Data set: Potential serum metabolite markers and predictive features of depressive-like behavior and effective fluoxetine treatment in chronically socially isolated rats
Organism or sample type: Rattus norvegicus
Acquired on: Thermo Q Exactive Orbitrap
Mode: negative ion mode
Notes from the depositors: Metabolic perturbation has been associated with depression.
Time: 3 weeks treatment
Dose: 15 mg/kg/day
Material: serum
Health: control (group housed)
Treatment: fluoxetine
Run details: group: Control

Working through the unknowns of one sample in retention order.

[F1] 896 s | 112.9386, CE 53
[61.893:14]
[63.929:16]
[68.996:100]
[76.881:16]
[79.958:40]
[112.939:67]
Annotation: Likely inorganic or metal-containing ion. The spectrum may be mixed.

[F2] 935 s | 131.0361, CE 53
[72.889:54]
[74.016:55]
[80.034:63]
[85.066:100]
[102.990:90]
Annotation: Tentative composition C6H3N4-. Some main peaks are unassigned, so the spectrum may be mixed. The spectrum may be mixed.

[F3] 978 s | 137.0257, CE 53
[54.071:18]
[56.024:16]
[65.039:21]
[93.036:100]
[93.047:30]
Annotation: Losses from the precursor: CO2 to 93.036. No formula scored well. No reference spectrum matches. The spectrum may be mixed.
